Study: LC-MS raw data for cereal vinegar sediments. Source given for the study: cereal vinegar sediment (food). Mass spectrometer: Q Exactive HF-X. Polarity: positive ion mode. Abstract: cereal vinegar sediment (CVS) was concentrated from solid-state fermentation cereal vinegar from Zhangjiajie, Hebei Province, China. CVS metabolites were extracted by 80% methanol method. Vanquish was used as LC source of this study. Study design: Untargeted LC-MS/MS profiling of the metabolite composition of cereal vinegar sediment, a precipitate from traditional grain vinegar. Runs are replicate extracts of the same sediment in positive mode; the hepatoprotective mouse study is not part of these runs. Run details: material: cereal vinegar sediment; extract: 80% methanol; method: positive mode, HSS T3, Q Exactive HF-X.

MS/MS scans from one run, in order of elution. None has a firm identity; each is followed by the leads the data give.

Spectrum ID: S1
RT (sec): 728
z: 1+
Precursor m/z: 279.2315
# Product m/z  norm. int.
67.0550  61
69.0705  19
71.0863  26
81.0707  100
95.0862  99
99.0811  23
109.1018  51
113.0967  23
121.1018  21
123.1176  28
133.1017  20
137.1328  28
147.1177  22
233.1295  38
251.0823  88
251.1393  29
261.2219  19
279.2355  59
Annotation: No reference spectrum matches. Formula: undetermined. Mass differences fit H2O to 261.2219. Small ions: 147.1177 C11H15+, 137.1328 C10H17+, 133.1017 C10H13+, 123.1176 C9H15+, 121.1018 C9H13+, 113.0967 C7H13O+, 109.1018 C8H13+, 99.0811 C6H11O+, 95.0862 C7H11+, 81.0707 C6H9+, 71.0863 C5H11+, 69.0705 C5H9+, 67.0550 C5H7+.

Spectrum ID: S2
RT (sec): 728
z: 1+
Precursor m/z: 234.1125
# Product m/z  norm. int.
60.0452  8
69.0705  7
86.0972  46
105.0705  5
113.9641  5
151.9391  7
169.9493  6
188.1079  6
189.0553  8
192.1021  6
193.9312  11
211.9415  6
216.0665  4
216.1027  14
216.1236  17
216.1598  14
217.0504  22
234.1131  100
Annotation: Tentative composition C13H16NO3+.
Peak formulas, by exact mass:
  60.0452 C2H6NO+ loss of C11H10O2
  69.0705 C5H9+ loss of C8H7NO3
  86.0972 C5H12N+ loss of C8H4O3
  105.0705 C8H9+ loss of C5H7NO3
  188.1079 C12H14NO+ loss of CH2O2
  189.0553 C11H9O3+ loss of C2H7N
  192.1021 C11H14NO2+ loss of C2H2O
  216.1027 C13H14NO2+ loss of H2O
  234.1131 precursor

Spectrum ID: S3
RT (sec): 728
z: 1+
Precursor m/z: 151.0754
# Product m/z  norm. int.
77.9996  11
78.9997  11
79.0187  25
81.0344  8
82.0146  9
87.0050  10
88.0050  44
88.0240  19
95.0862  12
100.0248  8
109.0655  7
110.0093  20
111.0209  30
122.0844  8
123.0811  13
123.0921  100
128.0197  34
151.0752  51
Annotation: Likely formula C9H10O2 ([M+H]+, ion C9H11O2+).

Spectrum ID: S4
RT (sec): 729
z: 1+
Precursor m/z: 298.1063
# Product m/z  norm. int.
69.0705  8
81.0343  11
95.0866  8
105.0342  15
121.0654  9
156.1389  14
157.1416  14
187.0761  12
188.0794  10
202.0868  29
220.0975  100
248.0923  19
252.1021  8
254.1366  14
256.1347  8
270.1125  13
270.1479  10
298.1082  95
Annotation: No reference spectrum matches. Ranked ion formulas (unconfirmed): C17H16NO4+ (53% of fragment height). Top candidate: [M+H]+ of C17H15NO4. Assuming C17H16NO4+: assigned ions: 252.1021 C16H14NO2+, 248.0923 C13H14NO4+, 202.0868 C12H12NO2+, 187.0761 C12H11O2+, 121.0654 C8H9O+, 105.0342 C7H5O+, 95.0866 C7H11+, 81.0343 C5H5O+, 69.0705 C5H9+. Mass differences fit CO to 270.1125.

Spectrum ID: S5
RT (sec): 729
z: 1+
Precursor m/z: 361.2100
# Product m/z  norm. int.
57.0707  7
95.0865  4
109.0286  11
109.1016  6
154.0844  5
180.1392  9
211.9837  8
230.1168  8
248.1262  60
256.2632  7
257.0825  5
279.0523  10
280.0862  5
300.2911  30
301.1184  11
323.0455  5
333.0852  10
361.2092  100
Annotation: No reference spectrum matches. Formula: undetermined. Small ions: 109.1016 C8H13+, 109.0286 C6H5O2+.

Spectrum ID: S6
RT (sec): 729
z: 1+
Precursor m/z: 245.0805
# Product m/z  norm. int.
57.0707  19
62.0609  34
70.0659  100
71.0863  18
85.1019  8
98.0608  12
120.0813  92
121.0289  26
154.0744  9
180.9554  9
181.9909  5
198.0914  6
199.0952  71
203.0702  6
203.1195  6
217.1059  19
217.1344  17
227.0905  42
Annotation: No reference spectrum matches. Formula: undetermined. Small ions: 98.0608 C5H8NO+, 85.1019 C6H13+, 71.0863 C5H11+, 70.0659 C4H8N+, 62.0609 C2H8NO+.

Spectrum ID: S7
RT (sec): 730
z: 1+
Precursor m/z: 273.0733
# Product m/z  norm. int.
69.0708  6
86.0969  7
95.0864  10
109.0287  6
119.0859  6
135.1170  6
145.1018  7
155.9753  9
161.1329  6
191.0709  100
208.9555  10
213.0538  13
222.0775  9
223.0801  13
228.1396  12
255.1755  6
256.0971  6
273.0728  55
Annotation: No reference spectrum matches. Ranked ion formulas (unconfirmed): C13H14NaO5+ (43% of fragment height). Mass differences fit C2H4O2 to 213.0538. Small ions: 145.1018 C11H13+, 119.0859 C9H11+, 109.0287 C6H5O2+, 95.0864 C7H11+, 86.0969 C5H12N+.

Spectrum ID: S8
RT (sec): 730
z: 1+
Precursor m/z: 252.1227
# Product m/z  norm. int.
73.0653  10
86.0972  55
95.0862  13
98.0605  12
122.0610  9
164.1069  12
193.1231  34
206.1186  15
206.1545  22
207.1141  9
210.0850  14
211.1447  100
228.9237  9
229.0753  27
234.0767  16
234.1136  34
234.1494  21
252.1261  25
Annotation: Likely formula C13H17NO4 ([M+H]+, ion C13H18NO4+).

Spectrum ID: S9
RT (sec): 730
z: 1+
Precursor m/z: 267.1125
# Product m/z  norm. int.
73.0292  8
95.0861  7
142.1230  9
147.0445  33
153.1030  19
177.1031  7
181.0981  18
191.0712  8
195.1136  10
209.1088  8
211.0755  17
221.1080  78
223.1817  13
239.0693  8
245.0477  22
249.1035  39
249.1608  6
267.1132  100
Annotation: Probably not a sample metabolite as such: calcium adduct ion, CaC10H22NO3Na+.

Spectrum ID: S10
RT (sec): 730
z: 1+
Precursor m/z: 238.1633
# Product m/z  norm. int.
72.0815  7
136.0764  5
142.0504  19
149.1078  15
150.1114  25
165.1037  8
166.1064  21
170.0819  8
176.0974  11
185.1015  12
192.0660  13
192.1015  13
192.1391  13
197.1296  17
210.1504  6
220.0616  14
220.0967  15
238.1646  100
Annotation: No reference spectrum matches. Formula: undetermined. Small ions: 72.0815 C4H10N+.

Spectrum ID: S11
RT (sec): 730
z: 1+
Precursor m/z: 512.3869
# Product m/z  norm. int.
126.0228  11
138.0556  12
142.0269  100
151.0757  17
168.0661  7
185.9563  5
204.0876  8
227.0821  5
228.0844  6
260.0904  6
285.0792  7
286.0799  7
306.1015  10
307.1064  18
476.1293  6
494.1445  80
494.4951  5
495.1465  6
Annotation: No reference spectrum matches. Formula: undetermined. Small ions: 168.0661 C8H10NO3+, 138.0556 C7H8NO2+.

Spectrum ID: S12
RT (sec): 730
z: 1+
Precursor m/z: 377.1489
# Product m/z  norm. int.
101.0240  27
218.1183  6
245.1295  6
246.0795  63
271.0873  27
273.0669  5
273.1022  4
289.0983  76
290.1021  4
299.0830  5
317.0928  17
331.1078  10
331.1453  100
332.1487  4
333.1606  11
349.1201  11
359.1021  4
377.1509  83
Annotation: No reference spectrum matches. Ranked ion formulas (unconfirmed): C22H21N2O4+ (80% of fragment height); C14H25N4O6S+ (84% of fragment height). Top candidate: [M+H]+ of C22H20N2O4. Assuming C22H21N2O4+: fragments: 349.1201 C20H17N2O4+, 333.1606 C21H21N2O2+, 331.1453 C21H19N2O2+, 317.0928 C19H13N2O3+, 299.0830 C19H11N2O2+, 289.0983 C18H13N2O2+, 273.0669 C17H9N2O2+, 271.0873 C18H11N2O+, 245.1295 C14H17N2O2+, 218.1183 C13H16NO2+, 101.0240 C4H5O3+. Mass differences fit C2H4 to 349.1201, CO2 to 333.1606, CH2O2 to 331.1453.

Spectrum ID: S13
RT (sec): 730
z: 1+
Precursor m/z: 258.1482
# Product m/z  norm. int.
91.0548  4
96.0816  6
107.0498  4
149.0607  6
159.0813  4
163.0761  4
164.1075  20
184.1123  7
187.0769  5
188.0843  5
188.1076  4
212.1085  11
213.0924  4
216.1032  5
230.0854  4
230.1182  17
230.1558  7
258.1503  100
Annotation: Likely formula C16H19NO2 ([M+H]+, ion C16H20NO2+).
Peak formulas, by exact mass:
  91.0548 C7H7+ loss of C9H13NO2
  96.0816 C6H10N+ loss of C10H10O2
  107.0498 C7H7O+ loss of C9H13NO
  149.0607 C9H9O2+ loss of C7H11N
  159.0813 C11H11O+ loss of C5H9NO
  163.0761 C10H11O2+ loss of C6H9N
  164.1075 C10H14NO+ loss of C6H6O
  184.1123 C13H14N+ loss of C3H6O2
  187.0769 C12H11O2+ loss of C4H9N
  188.0843 C12H12O2+•
  188.1076 C12H14NO+ loss of C4H6O
  212.1085 C14H14NO+ loss of C2H6O
  213.0924 C14H13O2+ loss of C2H7N
  216.1032 C13H14NO2+ loss of C3H6
  230.1182 C14H16NO2+ loss of C2H4
  230.1558 C15H20NO+ loss of CO
  258.1503 precursor

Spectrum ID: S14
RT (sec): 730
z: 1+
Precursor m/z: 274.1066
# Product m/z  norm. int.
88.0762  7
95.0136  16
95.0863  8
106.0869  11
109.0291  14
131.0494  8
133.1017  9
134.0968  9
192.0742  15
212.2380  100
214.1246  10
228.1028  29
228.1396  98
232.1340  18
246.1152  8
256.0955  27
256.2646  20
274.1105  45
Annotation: Tentative composition C15H16NO4+. This ion alone may not settle the call.

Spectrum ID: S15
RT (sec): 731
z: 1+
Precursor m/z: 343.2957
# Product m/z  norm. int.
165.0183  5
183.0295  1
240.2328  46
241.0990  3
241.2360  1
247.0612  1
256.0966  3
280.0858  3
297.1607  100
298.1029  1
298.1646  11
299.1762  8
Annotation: Ion formula C19H39N2O3+; adduct and structure open.

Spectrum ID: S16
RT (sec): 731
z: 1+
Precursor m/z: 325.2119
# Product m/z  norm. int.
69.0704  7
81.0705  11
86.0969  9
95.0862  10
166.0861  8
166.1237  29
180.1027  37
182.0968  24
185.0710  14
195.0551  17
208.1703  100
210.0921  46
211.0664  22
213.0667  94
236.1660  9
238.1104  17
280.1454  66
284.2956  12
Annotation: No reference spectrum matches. Formula: undetermined. Small ions: 166.1237 C10H16NO+, 95.0862 C7H11+, 86.0969 C5H12N+, 81.0705 C6H9+, 69.0704 C5H9+.

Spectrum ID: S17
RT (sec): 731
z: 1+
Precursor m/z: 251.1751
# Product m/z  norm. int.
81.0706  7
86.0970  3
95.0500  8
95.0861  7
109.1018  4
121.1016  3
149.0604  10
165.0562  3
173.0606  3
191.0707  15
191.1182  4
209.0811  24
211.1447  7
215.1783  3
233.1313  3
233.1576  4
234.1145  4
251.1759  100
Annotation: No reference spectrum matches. Formula: undetermined. Small ions: 121.1016 C9H13+, 109.1018 C8H13+, 95.0861 C7H11+, 95.0500 C6H7O+, 86.0970 C5H12N+, 81.0706 C6H9+.

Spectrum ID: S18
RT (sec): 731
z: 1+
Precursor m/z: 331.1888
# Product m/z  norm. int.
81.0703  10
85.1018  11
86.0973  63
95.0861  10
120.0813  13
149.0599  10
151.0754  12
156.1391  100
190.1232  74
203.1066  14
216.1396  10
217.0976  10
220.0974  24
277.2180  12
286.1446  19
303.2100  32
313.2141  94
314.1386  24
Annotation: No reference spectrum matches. Formula: undetermined. Small ions: 156.1391 C9H18NO+, 120.0813 C8H10N+, 95.0861 C7H11+, 86.0973 C5H12N+, 85.1018 C6H13+, 81.0703 C6H9+.

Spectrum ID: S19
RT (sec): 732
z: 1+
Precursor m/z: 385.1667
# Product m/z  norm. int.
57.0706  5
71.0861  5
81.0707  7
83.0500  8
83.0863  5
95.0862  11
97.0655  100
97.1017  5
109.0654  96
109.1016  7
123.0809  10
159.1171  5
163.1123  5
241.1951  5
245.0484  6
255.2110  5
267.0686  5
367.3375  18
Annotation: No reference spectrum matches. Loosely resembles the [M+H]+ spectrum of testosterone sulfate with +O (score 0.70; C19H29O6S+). Ranked ion formulas (unconfirmed): C22H26ClN2O2+ (83% of fragment height). Small ions: 163.1123 C11H15O+, 123.0809 C8H11O+, 109.1016 C8H13+, 109.0654 C7H9O+, 97.0655 C6H9O+, 95.0862 C7H11+, 83.0863 C6H11+, 83.0500 C5H7O+, 81.0707 C6H9+.

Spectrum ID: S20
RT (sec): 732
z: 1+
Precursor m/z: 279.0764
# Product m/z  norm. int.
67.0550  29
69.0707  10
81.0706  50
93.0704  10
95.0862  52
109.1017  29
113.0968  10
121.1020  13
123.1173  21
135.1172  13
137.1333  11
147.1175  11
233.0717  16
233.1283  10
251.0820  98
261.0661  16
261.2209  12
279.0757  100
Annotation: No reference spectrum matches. Formula: undetermined. Mass differences fit H2O to 261.0661, CO to 251.0820, CH2O2 to 233.0717. Small ions: 135.1172 C10H15+, 113.0968 C7H13O+, 95.0862 C7H11+, 93.0704 C7H9+, 81.0706 C6H9+, 69.0707 C5H9+, 67.0550 C5H7+.

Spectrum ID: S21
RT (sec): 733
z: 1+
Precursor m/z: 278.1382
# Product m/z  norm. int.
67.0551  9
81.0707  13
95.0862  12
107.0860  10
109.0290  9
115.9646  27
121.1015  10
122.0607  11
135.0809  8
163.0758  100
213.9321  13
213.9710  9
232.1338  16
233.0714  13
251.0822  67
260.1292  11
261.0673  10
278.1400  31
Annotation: Likely formula C15H19NO4 ([M+H]+, ion C15H20NO4+).
Peak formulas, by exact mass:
  67.0551 C5H7+
  81.0707 C6H9+ loss of C9H11NO4
  95.0862 C7H11+ loss of C8H9NO4
  107.0860 C8H11+ loss of C7H9NO4
  109.0290 C6H5O2+ loss of C9H15NO2
  121.1015 C9H13+ loss of C6H7NO4
  122.0607 C7H8NO+ loss of C8H12O3
  135.0809 C9H11O+ loss of C6H9NO3
  163.0758 C10H11O2+ loss of C5H9NO2
  232.1338 C14H18NO2+ loss of CH2O2
  260.1292 C15H18NO3+ loss of H2O
  278.1400 precursor

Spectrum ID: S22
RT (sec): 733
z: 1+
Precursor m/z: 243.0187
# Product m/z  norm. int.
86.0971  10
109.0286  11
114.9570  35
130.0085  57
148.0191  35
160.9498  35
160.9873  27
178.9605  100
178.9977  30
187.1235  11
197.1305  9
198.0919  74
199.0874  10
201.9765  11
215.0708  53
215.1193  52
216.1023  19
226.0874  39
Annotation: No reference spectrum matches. Formula: undetermined. Small ions: 109.0286 C6H5O2+.

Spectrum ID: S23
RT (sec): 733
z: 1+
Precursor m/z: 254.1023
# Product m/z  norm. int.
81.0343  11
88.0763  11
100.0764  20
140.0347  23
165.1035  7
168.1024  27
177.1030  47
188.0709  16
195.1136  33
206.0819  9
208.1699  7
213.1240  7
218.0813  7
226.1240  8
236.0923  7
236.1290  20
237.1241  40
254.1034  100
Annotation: Tentative composition C12H16NO5+. This ion alone may not settle the call.

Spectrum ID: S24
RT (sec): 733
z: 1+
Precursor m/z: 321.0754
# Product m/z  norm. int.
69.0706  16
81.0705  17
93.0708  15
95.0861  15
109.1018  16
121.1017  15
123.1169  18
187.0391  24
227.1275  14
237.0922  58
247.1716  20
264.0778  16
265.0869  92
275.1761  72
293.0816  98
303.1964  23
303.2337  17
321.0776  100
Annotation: Ion formula C19H13O5+; adduct and structure open.

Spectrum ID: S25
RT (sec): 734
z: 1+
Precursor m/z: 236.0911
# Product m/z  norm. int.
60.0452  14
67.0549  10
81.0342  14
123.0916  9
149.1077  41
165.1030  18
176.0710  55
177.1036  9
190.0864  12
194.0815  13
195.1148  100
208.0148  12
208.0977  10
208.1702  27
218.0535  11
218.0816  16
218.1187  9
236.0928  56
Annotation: Tentative composition C12H14NO4+.
